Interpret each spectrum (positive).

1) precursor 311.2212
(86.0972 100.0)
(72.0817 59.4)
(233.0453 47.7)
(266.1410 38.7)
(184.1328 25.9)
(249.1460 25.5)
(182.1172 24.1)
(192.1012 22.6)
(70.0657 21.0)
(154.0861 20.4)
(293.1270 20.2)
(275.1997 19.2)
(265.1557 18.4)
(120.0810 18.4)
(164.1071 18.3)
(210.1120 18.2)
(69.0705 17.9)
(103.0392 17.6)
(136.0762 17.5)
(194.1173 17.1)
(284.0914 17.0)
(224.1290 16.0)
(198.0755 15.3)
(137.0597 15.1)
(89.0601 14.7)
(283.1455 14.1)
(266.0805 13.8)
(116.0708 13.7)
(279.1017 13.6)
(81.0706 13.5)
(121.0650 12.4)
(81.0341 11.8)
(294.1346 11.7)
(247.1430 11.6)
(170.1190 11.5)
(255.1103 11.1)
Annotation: Small ions: 121.0650 C8H9O+, 120.0810 C8H10N+, 103.0392 C4H7O3+, 89.0601 C4H9O2+, 86.0972 C5H12N+, 81.0706 C6H9+, 81.0341 C5H5O+, 70.0657 C4H8N+, 69.0705 C5H9+. No formula scored well. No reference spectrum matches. Elutes at 9.0 min.

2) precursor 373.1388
(283.1457 100.0) C17H19N2O2+ (C2H2O4 lost)
(86.0972 84.6) C5H12N+
(180.0813 73.9) C13H10N+
(214.1447 71.2)
(70.0659 62.6) C4H8N+
(293.1284 54.9)
(245.1299 50.1) C14H17N2O2+
(144.0662 47.9) C6H10NO3+
(355.1271 44.0)
(202.0862 43.6) C12H12NO2+
(311.1413 43.6) C18H19N2O3+ (CH2O3 lost)
(345.1442 43.6)
(327.1385 28.2)
(184.0759 27.3) C12H10NO+
(72.0813 25.6) C4H10N+
(120.0812 21.4) C8H10N+
(325.1175 20.9)
(81.0341 20.7) C5H5O+
(244.1457 20.7)
(98.0606 20.2) C5H8NO+
(109.0291 19.8) C6H5O2+
(196.0758 19.4) C13H10NO+
(355.1706 18.0)
(192.1376 17.4)
(306.1403 16.7)
(309.1244 16.4) C18H17N2O3+ (CH2O2 + H2O lost)
(237.1235 16.3) C12H17N2O3+
(95.0132 15.2) C5H3O2+
(144.1023 15.0) C7H14NO2+
(97.0288 15.0) C5H5O2+
(299.1389 14.7)
(95.0498 14.4) C6H7O+
(137.0603 14.2) C8H9O2+
(301.1366 13.6)
(230.1182 13.5) C14H16NO2+
(286.1451 13.5) C17H20NO3+ (C2HNO3 lost)
Annotation: Ion formula probably C19H21N2O6+. Estimated probability 0.56. Elutes at 9.0 min.

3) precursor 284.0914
(256.0973 100.0) C15H14NO3+ (CO lost)
(240.1026 85.3) C15H14NO2+ (CO2 lost)
(284.0924 69.2) precursor
(227.0823 49.3)
(171.0445 40.6) C11H7O2+
(121.0289 38.0) C7H5O2+
(212.1077 31.0) C14H14NO+ (C2O3 lost)
(228.1033 22.9) C14H14NO2+ (C2O2 lost)
(199.0869 19.2)
(199.0399 16.8) C12H7O3+ (C4H7NO lost)
(217.0503 15.9) C12H9O4+ (C4H5N lost)
(147.0446 14.1) C9H7O2+
(214.0871 12.7) C13H12NO2+ (C3H2O2 lost)
(173.0603 12.0) C11H9O2+
(81.0343 10.8) C5H5O+
(188.0714 6.3) C11H10NO2+ (C5H4O2 lost)
(107.0498 6.1) C7H7O+
(257.1001 5.9)
(241.1065 5.9)
(209.0714 5.1)
(137.0602 5.1) C8H9O2+
(146.0601 4.9) C9H8NO+
(197.0603 4.8) C13H9O2+ (C3H5NO2 lost)
(95.0136 4.8) C5H3O2+
(200.1075 4.7) C13H14NO+ (C3O3 lost)
(69.0343 4.4) C4H5O+
(143.0496 3.5)
(86.0972 3.4)
(161.0606 3.3)
(159.0687 3.3)
(195.0449 3.2)
(238.0841 3.0)
(238.1432 2.8)
(239.0711 2.7)
(201.0552 2.6)
(266.1028 2.6)
Annotation: Ion formula probably C16H14NO4+. Another ion of the same compound would help confirm this. Estimated probability 0.66. Elutes at 9.0 min.

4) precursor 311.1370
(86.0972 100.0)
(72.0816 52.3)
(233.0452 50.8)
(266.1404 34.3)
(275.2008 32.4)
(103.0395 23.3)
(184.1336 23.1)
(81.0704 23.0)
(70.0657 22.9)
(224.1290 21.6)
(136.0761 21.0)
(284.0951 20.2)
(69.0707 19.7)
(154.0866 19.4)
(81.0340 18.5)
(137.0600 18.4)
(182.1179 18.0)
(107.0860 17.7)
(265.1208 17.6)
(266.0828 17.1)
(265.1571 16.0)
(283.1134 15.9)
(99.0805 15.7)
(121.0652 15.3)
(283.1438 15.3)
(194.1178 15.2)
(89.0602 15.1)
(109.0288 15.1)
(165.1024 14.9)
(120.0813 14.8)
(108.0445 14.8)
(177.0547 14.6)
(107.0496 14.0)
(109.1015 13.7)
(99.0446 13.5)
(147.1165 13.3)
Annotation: Precursor loses CO to 283.1438. Small ions: 154.0866 C8H12NO2+, 136.0761 C8H10NO+, 121.0652 C8H9O+, 120.0813 C8H10N+, 109.1015 C8H13+, 109.0288 C6H5O2+, 108.0445 C6H6NO+, 107.0860 C8H11+, 107.0496 C7H7O+, 103.0395 C4H7O3+, 99.0805 C6H11O+, 99.0446 C5H7O2+, 89.0602 C4H9O2+, 86.0972 C5H12N+, 81.0704 C6H9+, 81.0340 C5H5O+, 72.0816 C4H10N+, 70.0657 C4H8N+, 69.0707 C5H9+. No formula scored well. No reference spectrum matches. Elutes at 9.0 min.

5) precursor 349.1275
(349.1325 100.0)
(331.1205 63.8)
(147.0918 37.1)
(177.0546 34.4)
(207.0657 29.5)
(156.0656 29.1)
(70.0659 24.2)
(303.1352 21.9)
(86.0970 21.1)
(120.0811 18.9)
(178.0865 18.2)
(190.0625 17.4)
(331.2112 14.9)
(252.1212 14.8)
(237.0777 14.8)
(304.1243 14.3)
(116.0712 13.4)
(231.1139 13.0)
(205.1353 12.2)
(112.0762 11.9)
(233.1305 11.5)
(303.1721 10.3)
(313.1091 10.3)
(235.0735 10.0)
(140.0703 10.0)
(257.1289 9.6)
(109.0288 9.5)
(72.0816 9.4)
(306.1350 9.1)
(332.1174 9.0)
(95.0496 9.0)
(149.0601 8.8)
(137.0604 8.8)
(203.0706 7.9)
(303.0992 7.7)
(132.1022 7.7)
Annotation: Precursor loses 2 H2O to 313.1091, C6H10O4 to 203.0706. Small ions: 147.0918 C9H11N2+, 137.0604 C8H9O2+, 132.1022 C6H14NO2+, 120.0811 C8H10N+, 116.0712 C5H10NO2+, 112.0762 C6H10NO+, 109.0288 C6H5O2+, 95.0496 C6H7O+, 86.0970 C5H12N+, 70.0659 C4H8N+. No formula scored well. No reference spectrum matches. Elutes at 9.1 min.

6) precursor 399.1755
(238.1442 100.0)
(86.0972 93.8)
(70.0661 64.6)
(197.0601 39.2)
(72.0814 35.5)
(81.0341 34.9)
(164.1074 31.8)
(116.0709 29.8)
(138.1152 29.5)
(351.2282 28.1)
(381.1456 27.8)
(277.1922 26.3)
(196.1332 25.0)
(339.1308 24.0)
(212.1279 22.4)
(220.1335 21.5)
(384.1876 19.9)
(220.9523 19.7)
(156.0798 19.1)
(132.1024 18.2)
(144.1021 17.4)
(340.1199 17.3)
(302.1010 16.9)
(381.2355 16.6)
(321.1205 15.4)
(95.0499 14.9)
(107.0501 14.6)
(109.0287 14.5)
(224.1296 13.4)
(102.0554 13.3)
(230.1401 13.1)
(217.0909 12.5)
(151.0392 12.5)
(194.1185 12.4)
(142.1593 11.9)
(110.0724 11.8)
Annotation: Small ions: 164.1074 C10H14NO+, 151.0392 C8H7O3+, 144.1021 C7H14NO2+, 142.1593 C9H20N+, 132.1024 C6H14NO2+, 116.0709 C5H10NO2+, 109.0287 C6H5O2+, 107.0501 C7H7O+, 102.0554 C4H8NO2+, 95.0499 C6H7O+, 86.0972 C5H12N+, 81.0341 C5H5O+, 72.0814 C4H10N+. No formula scored well. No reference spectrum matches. Elutes at 9.1 min.

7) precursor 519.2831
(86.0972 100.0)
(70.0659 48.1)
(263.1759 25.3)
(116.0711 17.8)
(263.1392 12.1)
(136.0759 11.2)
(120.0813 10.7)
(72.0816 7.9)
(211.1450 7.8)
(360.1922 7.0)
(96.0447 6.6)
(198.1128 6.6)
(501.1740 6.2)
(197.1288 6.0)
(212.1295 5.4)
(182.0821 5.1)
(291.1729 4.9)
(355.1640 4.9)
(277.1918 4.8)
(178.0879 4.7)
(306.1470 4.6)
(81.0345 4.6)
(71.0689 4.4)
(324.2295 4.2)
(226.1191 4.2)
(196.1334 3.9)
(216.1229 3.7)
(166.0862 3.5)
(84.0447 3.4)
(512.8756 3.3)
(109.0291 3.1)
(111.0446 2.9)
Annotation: Small ions: 136.0759 C8H10NO+, 120.0813 C8H10N+, 116.0711 C5H10NO2+, 96.0447 C5H6NO+, 86.0972 C5H12N+, 72.0816 C4H10N+, 70.0659 C4H8N+. No formula scored well. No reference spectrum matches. Elutes at 9.1 min.

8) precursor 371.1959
(371.1987 100.0) precursor
(212.1292 33.4) C11H18NO3+
(227.1765 31.7)
(86.0972 30.3) C5H12N+
(154.0864 26.5) C8H12NO2+
(72.0816 25.2) C4H10N+
(353.1161 20.8)
(116.0713 19.7) C5H10NO2+
(110.0607 16.0) C6H8NO+
(196.1349 13.0) C11H18NO2+
(70.0658 12.0) C4H8N+
(275.1031 10.3) C14H15N2O4+ (C7H12 lost)
(335.1964 9.1)
(153.0551 9.1) C8H9O3+
(311.1773 8.5) C19H23N2O2+ (C2H4O2 lost)
(284.1537 8.2) C17H20N2O2+•
(325.2125 8.0)
(253.1550 7.8) C13H21N2O3+
(214.1349 7.5)
(81.0342 7.5) C5H5O+
(194.1182 7.0) C11H16NO2+
(120.0810 6.7) C8H10N+
(73.0846 6.0)
(140.0706 5.7) C7H10NO2+
(166.0867 5.3) C9H12NO2+
(311.1401 5.1) C18H19N2O3+ (C3H8O lost)
(87.1004 5.1)
(212.0921 4.9) C10H14NO4+
(256.0579 4.8)
(183.1146 4.8)
(112.0758 4.5) C6H10NO+
(137.0597 4.4) C8H9O2+
(109.0290 4.3) C6H5O2+
(117.0744 4.3)
(69.0707 4.2) C5H9+
(283.0594 4.2)
Annotation: Ion formula probably C21H27N2O4+. Another ion of the same compound would help confirm this. Estimated probability 0.63. Elutes at 9.1 min.

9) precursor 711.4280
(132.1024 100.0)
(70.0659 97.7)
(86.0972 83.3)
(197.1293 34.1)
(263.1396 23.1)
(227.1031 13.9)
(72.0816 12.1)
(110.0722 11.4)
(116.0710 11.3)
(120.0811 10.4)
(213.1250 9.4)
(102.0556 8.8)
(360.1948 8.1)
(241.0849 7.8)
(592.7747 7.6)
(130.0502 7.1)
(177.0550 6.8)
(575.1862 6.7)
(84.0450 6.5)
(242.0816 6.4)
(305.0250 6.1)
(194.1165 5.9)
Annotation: Small ions: 132.1024 C6H14NO2+, 130.0502 C5H8NO3+, 120.0811 C8H10N+, 116.0710 C5H10NO2+, 110.0722 C5H8N3+, 102.0556 C4H8NO2+, 86.0972 C5H12N+, 84.0450 C4H6NO+, 72.0816 C4H10N+, 70.0659 C4H8N+. Candidate ion formulas, none certain: C34H59N6O10+, score 0.09. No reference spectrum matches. Elutes at 9.1 min.

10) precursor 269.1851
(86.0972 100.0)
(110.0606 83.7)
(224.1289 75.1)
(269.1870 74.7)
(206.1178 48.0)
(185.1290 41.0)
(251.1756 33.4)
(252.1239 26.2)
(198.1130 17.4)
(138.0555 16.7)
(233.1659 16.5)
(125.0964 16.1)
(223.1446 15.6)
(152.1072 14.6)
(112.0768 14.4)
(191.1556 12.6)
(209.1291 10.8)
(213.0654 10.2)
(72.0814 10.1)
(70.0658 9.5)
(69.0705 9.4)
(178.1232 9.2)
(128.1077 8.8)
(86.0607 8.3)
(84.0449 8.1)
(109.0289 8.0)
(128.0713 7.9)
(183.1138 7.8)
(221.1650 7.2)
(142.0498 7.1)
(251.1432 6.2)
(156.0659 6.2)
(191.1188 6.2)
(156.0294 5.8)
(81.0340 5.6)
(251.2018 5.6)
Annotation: Precursor loses H2O to 251.1756, 2 H2O to 233.1659, C2H7N to 224.1289, C2H6O to 223.1446. Candidate ion formulas, none certain: C14H25N2O3+, score 0.82. Top candidate: [M+H]+ of C14H24N2O3. Under C14H25N2O3+: fragment formulas: 251.1756 C14H23N2O2+, 233.1659 C14H21N2O+, 224.1289 C12H18NO3+, 223.1446 C12H19N2O2+, 221.1650 C13H21N2O+, 209.1291 C11H17N2O2+, 206.1178 C12H16NO2+, 198.1130 C10H16NO3+, 191.1556 C12H19N2+, 191.1188 C11H15N2O+, 185.1290 C9H17N2O2+, 183.1138 C9H15N2O2+, 178.1232 C11H16NO+, 156.0659 C7H10NO3+, 152.1072 C9H14NO+, 142.0498 C6H8NO3+, 138.0555 C7H8NO2+, 128.1077 C7H14NO+, 128.0713 C6H10NO2+, 125.0964 C8H13O+, 112.0768 C6H10NO+, 110.0606 C6H8NO+, 109.0289 C6H5O2+, 86.0972 C5H12N+, 86.0607 C4H8NO+, 84.0449 C4H6NO+, 81.0340 C5H5O+, 72.0814 C4H10N+, 70.0658 C4H8N+, 69.0705 C5H9+. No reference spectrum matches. Elutes at 9.1 min.

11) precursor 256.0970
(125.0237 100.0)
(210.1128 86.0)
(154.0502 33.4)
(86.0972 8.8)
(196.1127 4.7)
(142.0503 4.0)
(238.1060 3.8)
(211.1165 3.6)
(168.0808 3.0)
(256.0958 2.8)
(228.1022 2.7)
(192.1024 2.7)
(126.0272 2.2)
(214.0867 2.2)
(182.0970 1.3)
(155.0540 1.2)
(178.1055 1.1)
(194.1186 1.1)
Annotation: Small ions: 125.0237 C6H5O3+, 86.0972 C5H12N+. No formula scored well. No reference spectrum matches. Elutes at 9.1 min.

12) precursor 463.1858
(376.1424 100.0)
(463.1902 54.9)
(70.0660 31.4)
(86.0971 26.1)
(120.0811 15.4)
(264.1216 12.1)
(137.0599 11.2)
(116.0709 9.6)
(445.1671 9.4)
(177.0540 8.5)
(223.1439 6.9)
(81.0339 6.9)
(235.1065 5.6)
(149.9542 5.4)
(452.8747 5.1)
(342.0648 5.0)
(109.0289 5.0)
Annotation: Small ions: 120.0811 C8H10N+, 116.0709 C5H10NO2+, 86.0971 C5H12N+, 81.0339 C5H5O+. No formula scored well. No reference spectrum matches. Elutes at 9.1 min.

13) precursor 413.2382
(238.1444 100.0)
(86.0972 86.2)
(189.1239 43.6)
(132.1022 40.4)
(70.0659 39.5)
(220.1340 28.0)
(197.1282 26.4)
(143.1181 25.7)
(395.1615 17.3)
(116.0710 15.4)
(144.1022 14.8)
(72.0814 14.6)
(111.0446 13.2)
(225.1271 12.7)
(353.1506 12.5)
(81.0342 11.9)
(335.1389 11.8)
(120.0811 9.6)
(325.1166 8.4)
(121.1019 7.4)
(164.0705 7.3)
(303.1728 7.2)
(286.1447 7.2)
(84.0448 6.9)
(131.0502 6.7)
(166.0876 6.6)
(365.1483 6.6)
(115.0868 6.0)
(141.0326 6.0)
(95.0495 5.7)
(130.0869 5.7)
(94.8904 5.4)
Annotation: Small ions: 144.1022 C7H14NO2+, 143.1181 C7H15N2O+, 132.1022 C6H14NO2+, 130.0869 C6H12NO2+, 121.1019 C9H13+, 120.0811 C8H10N+, 116.0710 C5H10NO2+, 115.0868 C5H11N2O+, 111.0446 C6H7O2+, 95.0495 C6H7O+, 86.0972 C5H12N+, 84.0448 C4H6NO+, 81.0342 C5H5O+, 72.0814 C4H10N+, 70.0659 C4H8N+. No formula scored well. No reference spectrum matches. Elutes at 9.2 min.

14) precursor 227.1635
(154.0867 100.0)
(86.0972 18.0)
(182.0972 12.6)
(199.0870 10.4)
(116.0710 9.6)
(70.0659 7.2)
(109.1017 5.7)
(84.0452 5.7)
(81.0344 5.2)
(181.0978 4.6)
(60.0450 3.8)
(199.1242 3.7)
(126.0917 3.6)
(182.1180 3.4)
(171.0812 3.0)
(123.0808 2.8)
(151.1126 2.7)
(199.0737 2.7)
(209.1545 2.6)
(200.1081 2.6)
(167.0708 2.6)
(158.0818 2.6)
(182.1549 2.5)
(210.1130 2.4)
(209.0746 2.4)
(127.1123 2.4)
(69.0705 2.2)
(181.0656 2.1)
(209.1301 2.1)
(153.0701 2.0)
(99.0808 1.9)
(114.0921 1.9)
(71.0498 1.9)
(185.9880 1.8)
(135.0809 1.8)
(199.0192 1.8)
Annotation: Small ions: 154.0867 C8H12NO2+, 109.1017 C8H13+. No formula scored well. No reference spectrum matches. Elutes at 9.2 min.

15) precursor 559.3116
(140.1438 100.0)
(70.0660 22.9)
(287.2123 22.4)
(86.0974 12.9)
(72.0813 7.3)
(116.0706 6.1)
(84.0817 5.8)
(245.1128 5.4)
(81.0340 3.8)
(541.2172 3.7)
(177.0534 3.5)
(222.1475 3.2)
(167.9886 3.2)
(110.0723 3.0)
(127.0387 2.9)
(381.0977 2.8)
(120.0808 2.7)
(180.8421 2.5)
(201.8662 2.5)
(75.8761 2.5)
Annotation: Small ions: 140.1438 C9H18N+, 116.0706 C5H10NO2+, 72.0813 C4H10N+. No formula scored well. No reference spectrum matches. Elutes at 9.2 min.

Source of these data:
Source given for the study: cereal vinegar sediment (food)
MS platform: Q Exactive HF-X
Preparation in this study: 100 mg sediment extracted with 80% methanol containing 2-chlorophenylalanine, bead grinding, ultrasonication, centrifugation, 0.22 um filtration. Vanquish UHPLC, HSS T3 column, Q Exactive HF-X, positive mode, DDA HCD.
Method: positive mode, HSS T3, Q Exactive HF-X
Extract: 80% methanol
Material: cereal vinegar sediment
Data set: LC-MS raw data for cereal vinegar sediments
